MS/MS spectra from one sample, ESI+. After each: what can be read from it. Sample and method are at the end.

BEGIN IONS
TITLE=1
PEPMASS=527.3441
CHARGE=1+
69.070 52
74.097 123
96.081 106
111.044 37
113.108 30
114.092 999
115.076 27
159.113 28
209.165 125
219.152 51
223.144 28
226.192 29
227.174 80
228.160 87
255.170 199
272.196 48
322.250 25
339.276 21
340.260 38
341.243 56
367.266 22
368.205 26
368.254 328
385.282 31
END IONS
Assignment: Best ion formula, uncertain: C26H47N4O7+. Another ion of the same compound would help confirm this. Estimated probability 0.76. Retention 5.1 min.
Peak assignments: 69.070 C5H9+ | 74.097 C4H12N+ | 96.081 C6H10N+ | 114.092 C6H12NO+ | 209.165 C12H21N2O+ | 228.160 C12H22NO3+ | 255.170 C13H23N2O3+

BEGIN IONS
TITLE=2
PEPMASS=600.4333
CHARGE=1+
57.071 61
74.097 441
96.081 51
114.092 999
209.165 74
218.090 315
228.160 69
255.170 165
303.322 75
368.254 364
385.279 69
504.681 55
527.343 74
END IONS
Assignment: Small ions: 114.092 C6H12NO+, 96.081 C6H10N+, 74.097 C4H12N+. Retention 5.1 min.

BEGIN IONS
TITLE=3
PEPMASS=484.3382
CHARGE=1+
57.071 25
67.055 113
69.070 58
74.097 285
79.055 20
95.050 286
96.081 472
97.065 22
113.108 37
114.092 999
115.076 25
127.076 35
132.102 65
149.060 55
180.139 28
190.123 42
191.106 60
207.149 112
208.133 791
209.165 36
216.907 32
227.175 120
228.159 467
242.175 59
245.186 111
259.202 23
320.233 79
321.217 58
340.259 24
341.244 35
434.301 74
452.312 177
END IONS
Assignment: C25H46N3O6+; most likely C25H45N3O6 as [M+H]+. No structure assigned. Estimated probability 0.85. Retention 5.1 min.
Peak assignments: 67.055 C5H7+ | 69.070 C5H9+ | 74.097 C4H12N+ | 95.050 C6H7O+ | 96.081 C6H10N+ | 114.092 C6H12NO+ | 132.102 C6H14NO2+ | 149.060 C9H9O2+ | 190.123 C12H16NO+ | 191.106 C12H15O2+ | 207.149 C12H19N2O+ | 208.133 C12H18NO2+ | 227.175 C12H23N2O2+ | 228.159 C12H22NO3+ | 242.175 C13H24NO3+ | 245.186 C12H25N2O3+

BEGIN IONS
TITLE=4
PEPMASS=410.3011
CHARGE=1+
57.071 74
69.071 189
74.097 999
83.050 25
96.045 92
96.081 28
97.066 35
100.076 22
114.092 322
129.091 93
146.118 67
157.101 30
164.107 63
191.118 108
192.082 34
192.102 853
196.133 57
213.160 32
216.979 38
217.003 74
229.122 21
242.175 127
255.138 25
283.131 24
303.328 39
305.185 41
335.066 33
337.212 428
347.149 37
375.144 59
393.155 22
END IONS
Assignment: Best ion formula, uncertain: C22H40N3O4+. Estimated probability 0.59. Retention 5.1 min.
Peak assignments: 57.071 C4H9+ | 69.071 C5H9+ | 74.097 C4H12N+ | 96.045 C5H6NO+ | 114.092 C6H12NO+ | 129.091 C7H13O2+ | 146.118 C7H16NO2+ | 164.107 C10H14NO+ | 191.118 C11H15N2O+ | 192.102 C11H14NO2+ | 196.133 C11H18NO2+ | 242.175 C13H24NO3+ loss of C9H16N2O

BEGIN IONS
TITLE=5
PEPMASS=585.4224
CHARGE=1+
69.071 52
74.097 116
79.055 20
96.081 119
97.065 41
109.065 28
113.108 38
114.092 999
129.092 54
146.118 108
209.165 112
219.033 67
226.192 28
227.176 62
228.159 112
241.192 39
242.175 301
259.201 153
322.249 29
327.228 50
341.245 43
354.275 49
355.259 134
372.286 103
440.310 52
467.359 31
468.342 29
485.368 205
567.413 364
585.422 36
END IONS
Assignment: [M+H]+ of C30H56N4O7; a weak lead is COC(=O)CCCCCNC(=O)CCCCCNC(=O)CCCCCNC(=O)CCCCCNC(=O)OC(C)(C)C or something close to it. Estimated probability 0.51. Retention 5.1 min.
Peak assignments: 69.071 C5H9+ | 74.097 C4H12N+ | 96.081 C6H10N+ | 97.065 C6H9O+ | 114.092 C6H12NO+ | 129.092 C7H13O2+ | 146.118 C7H16NO2+ | 209.165 C12H21N2O+ | 227.176 C12H23N2O2+ | 242.175 C13H24NO3+ | 327.228 C17H31N2O4+ | 341.245 C18H33N2O4+ | 567.413 C30H55N4O6+ loss of H2O | 585.422 C30H57N4O7+ precursor
Ranked candidates for C30H56N4O7 [M+H]+: COC(=O)CCCCCNC(=O)CCCCCNC(=O)CCCCCNC(=O)CCCCCNC(=O)OC(C)(C)C (0.27) | something else (0.73)

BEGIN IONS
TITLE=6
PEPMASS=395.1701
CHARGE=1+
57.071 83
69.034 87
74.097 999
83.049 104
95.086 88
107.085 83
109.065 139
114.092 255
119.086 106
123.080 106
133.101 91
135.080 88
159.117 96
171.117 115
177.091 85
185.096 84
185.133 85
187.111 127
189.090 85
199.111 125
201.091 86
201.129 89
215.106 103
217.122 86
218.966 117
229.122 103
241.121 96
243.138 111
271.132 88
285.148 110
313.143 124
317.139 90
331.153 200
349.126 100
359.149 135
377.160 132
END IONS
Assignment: C20H27O8+; most likely C20H26O8 as [M+H]+. No structure assigned. Retention 5.0 min.

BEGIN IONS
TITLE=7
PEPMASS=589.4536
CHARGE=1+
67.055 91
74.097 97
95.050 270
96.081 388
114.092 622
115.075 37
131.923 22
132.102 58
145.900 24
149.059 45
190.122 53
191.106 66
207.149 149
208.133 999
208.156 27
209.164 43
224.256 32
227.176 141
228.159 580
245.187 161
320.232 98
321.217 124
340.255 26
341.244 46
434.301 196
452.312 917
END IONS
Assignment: Small ions: 114.092 C6H12NO+, 96.081 C6H10N+, 95.050 C6H7O+, 74.097 C4H12N+, 67.055 C5H7+. Retention 5.1 min.

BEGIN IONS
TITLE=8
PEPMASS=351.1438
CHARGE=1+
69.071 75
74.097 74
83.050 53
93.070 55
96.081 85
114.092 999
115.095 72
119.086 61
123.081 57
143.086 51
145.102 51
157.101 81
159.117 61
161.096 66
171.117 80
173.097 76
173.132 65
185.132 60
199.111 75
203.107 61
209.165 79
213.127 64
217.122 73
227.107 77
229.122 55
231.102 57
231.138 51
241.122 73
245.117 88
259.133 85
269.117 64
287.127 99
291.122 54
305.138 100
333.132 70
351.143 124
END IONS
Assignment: Composition C18H23O7+; not identified further. A better scan would help confirm this. Much of the strong signal is not assigned to this ion. Retention 5.0 min.

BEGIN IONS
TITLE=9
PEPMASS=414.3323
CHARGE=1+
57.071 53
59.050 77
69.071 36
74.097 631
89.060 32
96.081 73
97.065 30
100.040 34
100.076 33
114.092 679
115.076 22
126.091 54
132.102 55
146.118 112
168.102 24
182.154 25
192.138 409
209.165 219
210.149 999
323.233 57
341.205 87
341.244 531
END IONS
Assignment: Small ions: 146.118 C7H16NO2+, 132.102 C6H14NO2+, 126.091 C7H12NO+, 114.092 C6H12NO+, 96.081 C6H10N+, 74.097 C4H12N+, 59.050 C3H7O+. Retention 5.1 min.

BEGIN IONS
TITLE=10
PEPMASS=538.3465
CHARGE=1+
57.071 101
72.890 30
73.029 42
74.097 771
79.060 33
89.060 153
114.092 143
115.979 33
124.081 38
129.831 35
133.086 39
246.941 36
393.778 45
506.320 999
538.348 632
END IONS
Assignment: Small ions: 114.092 C6H12NO+, 89.060 C4H9O2+, 74.097 C4H12N+. Retention 5.1 min.

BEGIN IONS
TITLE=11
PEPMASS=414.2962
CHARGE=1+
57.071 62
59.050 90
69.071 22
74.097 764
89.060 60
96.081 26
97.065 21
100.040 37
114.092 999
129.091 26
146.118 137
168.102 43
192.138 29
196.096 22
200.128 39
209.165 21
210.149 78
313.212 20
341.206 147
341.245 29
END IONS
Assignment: C21H40N3O5+; most likely C21H39N3O5 as [M+H]+. No structure assigned. Estimated probability 0.76. Retention 5.1 min.
Peak assignments: 57.071 C4H9+ | 59.050 C3H7O+ | 74.097 C4H12N+ | 114.092 C6H12NO+ | 146.118 C7H16NO2+ | 168.102 C9H14NO2+ | 210.149 C12H20NO2+

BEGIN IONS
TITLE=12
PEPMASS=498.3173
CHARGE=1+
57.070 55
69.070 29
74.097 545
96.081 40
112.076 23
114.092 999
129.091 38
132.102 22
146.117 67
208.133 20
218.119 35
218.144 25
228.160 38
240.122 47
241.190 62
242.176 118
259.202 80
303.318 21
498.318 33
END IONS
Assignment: Best ion formula, uncertain: C25H44N3O7+. Estimated probability 0.55. Retention 5.1 min.
Peak assignments: 57.070 C4H9+ | 74.097 C4H12N+ | 114.092 C6H12NO+ | 146.117 C7H16NO2+ | 242.176 C13H24NO3+ | 259.202 C13H27N2O3+ | 498.318 C25H44N3O7+ precursor

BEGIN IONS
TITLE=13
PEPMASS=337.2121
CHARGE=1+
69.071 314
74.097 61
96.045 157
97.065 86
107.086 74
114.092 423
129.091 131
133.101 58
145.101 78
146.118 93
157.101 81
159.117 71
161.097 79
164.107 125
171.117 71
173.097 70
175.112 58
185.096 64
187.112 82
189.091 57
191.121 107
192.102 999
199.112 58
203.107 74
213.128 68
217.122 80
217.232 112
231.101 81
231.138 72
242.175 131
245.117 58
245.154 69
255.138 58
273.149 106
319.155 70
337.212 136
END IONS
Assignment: C18H29N2O4+; most likely C18H28N2O4 as [M+H]+. No structure assigned. Estimated probability 0.87. Retention 5.1 min.
Peak assignments: 69.071 C5H9+ | 74.097 C4H12N+ | 96.045 C5H6NO+ | 97.065 C6H9O+ | 107.086 C8H11+ | 114.092 C6H12NO+ | 129.091 C7H13O2+ | 133.101 C10H13+ | 145.101 C11H13+ loss of C7H16N2O4 | 146.118 C7H16NO2+ loss of C11H13NO2 | 157.101 C12H13+ loss of C6H16N2O4 | 159.117 C12H15+ loss of C6H14N2O4 | 161.097 C11H13O+ loss of C7H16N2O3 | 164.107 C10H14NO+ loss of C8H15NO3 | 171.117 C13H15+ loss of C5H14N2O4 | 173.097 C12H13O+ loss of C6H16N2O3 | 175.112 C12H15O+ loss of C6H14N2O3 | 185.096 C13H13O+ loss of C5H16N2O3 | 187.112 C13H15O+ loss of C5H14N2O3 | 189.091 C12H13O2+ loss of C6H16N2O2 | 192.102 C11H14NO2+ loss of C7H15NO2 | 203.107 C13H15O2+ loss of C5H14N2O2 | 213.128 C15H17O+ loss of C3H12N2O3 | 217.122 C14H17O2+ loss of C4H12N2O2 | 231.138 C15H19O2+ loss of C3H10N2O2 | 245.117 C15H17O3+ loss of C3H12N2O | 245.154 C16H21O2+ loss of C2H8N2O2 | 255.138 C17H19O2+ loss of CH10N2O2 | 273.149 C17H21O3+ loss of CH8N2O | 337.212 C18H29N2O4+ precursor

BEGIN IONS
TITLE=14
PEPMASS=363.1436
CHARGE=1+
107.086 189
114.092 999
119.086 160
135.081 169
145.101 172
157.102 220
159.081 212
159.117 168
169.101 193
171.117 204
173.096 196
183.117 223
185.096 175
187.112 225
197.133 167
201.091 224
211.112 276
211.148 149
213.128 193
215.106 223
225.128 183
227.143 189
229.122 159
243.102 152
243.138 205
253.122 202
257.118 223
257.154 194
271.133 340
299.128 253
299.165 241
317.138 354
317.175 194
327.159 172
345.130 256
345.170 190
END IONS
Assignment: C19H23O7+; most likely C19H22O7 as [M+H]+. No structure assigned. Estimated probability 0.94. Retention 5.1 min.
Peak assignments: 107.086 C8H11+ | 119.086 C9H11+ | 135.081 C9H11O+ | 145.101 C11H13+ | 157.102 C12H13+ | 159.081 C11H11O+ | 159.117 C12H15+ | 169.101 C13H13+ loss of C6H10O7 | 171.117 C13H15+ loss of C6H8O7 | 173.096 C12H13O+ loss of C7H10O6 | 183.117 C14H15+ loss of C5H8O7 | 185.096 C13H13O+ loss of C6H10O6 | 187.112 C13H15O+ loss of C6H8O6 | 197.133 C15H17+ loss of C4H6O7 | 201.091 C13H13O2+ loss of C6H10O5 | 211.112 C15H15O+ loss of C4H8O6 | 211.148 C16H19+ loss of C3H4O7 | 213.128 C15H17O+ loss of C4H6O6 | 215.106 C14H15O2+ loss of C5H8O5 | 225.128 C16H17O+ loss of C3H6O6 | 227.143 C16H19O+ loss of C3H4O6 | 229.122 C15H17O2+ loss of C4H6O5 | 243.102 C15H15O3+ loss of C4H8O4 | 243.138 C16H19O2+ loss of C3H4O5 | 253.122 C17H17O2+ loss of C2H6O5 | 257.118 C16H17O3+ loss of C3H6O4 | 257.154 C17H21O2+ loss of C2H2O5 | 271.133 C17H19O3+ loss of C2H4O4 | 317.138 C18H21O5+ loss of CH2O2

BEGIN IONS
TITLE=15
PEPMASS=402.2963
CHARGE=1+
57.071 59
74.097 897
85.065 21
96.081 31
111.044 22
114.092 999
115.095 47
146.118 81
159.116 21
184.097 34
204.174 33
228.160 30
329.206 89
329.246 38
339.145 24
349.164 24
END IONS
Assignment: Small ions: 146.118 C7H16NO2+, 114.092 C6H12NO+, 74.097 C4H12N+. Tentative formulas, best first: C20H40N3O5+, score 0.18. Retention 5.1 min.

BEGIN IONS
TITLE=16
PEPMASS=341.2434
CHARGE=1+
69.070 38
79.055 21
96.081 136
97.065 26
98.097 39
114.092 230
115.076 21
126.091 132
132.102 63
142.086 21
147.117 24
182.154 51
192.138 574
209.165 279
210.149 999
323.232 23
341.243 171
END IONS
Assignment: C18H33N2O4+; most likely C18H32N2O4 as [M+H]+. No structure assigned. Estimated probability 0.75. Retention 5.0 min.
Peak assignments: 96.081 C6H10N+ | 114.092 C6H12NO+ | 126.091 C7H12NO+ | 132.102 C6H14NO2+ | 182.154 C11H20NO+ loss of C7H13NO3 | 192.138 C12H18NO+ loss of C6H15NO3 | 209.165 C12H21N2O+ loss of C6H12O3 | 210.149 C12H20NO2+ loss of C6H13NO2 | 341.243 C18H33N2O4+ precursor

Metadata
Source given for the study: environmental samples
Mass spectrometer: Q Exactive HF
Preparation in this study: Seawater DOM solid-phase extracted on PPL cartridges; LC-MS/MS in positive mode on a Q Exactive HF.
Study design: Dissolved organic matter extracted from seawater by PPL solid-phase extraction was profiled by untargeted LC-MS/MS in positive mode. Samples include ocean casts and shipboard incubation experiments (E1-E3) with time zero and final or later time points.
Setting: ocean cast 43
Method: LC-MS/MS positive mode, Q Exactive HF
Material: seawater dissolved organic matter
Extract: PPL solid-phase extraction
Title: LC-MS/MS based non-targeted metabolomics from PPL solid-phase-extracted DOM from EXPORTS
